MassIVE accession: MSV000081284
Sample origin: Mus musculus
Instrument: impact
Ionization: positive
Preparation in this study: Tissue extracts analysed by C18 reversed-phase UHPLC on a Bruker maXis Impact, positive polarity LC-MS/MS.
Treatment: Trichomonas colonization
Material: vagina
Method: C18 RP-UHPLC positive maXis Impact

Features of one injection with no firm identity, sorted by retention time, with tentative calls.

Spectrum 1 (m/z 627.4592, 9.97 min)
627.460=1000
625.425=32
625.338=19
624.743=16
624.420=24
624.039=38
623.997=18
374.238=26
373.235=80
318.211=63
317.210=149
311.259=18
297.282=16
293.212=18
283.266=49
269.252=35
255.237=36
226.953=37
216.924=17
Ion formula probably C37H64NaO6+.

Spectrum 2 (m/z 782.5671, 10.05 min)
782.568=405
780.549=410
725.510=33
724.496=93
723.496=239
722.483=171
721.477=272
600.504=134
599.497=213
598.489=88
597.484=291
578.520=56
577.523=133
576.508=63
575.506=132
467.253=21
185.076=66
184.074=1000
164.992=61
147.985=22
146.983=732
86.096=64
Ion formula probably C42H82NNaO8P+. Class: Glycerophospholipids.
Peak formulas, by exact mass: m/z 146.983 C2H5NaO4P+ | m/z 577.523 C37H69O4+ | m/z 723.496 C39H73NaO8P+ (loss of C3H9N) | m/z 782.568 precursor

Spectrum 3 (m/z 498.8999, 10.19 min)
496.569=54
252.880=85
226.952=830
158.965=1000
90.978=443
Likely inorganic or metal-containing ion.

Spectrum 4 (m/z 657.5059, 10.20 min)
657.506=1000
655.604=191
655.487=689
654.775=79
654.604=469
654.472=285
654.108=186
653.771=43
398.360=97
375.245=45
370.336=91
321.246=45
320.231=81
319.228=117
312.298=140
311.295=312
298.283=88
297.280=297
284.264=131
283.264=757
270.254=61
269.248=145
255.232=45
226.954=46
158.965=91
Ion formula C39H70NaO6+; adduct and structure open. A better scan would help confirm this.

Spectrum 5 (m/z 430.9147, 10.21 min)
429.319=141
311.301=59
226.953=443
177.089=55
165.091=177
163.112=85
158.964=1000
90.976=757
Likely salt cluster ion: C6H6O12Na7+.

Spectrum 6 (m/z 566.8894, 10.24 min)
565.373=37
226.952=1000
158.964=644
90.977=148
Likely inorganic or metal-containing ion.

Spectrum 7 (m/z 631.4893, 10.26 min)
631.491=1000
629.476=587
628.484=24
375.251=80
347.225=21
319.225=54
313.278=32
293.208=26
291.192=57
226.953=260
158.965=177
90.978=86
Ion formula C37H68NaO6+; adduct and structure open.

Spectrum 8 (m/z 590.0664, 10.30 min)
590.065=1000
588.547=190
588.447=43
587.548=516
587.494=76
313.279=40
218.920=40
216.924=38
Likely inorganic or metal-containing ion. A better scan would help confirm this.

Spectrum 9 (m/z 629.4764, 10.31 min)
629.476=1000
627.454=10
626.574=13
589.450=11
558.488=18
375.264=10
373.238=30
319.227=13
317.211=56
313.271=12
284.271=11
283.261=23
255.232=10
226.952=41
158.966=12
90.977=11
Ion formula probably C37H66NaO6+. A better scan would help confirm this.

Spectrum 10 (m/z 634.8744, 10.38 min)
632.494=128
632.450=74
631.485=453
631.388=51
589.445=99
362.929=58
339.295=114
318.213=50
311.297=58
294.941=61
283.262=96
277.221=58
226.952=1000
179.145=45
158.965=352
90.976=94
Likely inorganic or metal-containing ion. A better scan would help confirm this.

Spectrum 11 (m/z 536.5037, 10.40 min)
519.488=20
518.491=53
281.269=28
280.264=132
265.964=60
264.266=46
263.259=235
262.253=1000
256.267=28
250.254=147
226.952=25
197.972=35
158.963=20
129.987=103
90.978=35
A weak lead: Cer 34:2;O2, C34H65NO3, [M+H]+. Another ion of the same compound would help confirm this.
Peak formulas, by exact mass: m/z 250.254 C17H32N+ | m/z 262.253 C18H32N+ | m/z 280.264 C18H34NO+

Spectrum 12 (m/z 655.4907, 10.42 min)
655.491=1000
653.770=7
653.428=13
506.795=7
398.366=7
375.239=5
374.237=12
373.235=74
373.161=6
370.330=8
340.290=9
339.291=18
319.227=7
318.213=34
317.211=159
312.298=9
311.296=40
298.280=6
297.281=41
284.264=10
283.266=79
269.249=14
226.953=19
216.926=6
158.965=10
Ion formula probably C39H68NaO6+.
Peak formulas, by exact mass: m/z 269.249 C17H33O2+ | m/z 283.266 C18H35O2+ | m/z 297.281 C19H37O2+ | m/z 311.296 C20H39O2+ | m/z 317.211 C18H30NaO3+ | m/z 319.227 C20H31O3+ | m/z 339.291 C21H39O3+ | m/z 373.235 C21H34NaO4+ | m/z 655.491 precursor

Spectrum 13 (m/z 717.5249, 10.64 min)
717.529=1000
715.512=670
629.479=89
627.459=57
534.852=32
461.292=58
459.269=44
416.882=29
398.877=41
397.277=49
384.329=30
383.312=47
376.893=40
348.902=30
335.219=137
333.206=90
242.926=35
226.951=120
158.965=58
Ion formula probably C41H74NaO8+. A better scan would help confirm this.

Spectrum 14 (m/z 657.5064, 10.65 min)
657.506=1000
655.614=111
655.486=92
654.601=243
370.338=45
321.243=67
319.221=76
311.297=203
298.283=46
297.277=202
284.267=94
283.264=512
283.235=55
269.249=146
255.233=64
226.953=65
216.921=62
Ion formula C39H70NaO6+; adduct and structure open. A better scan would help confirm this.

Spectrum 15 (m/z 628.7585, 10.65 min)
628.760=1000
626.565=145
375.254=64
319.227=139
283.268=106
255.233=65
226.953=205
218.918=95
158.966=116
Likely inorganic or metal-containing ion. A better scan would help confirm this.

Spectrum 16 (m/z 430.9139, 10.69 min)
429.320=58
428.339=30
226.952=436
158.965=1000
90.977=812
Likely salt cluster ion: C6H6O12Na7+.
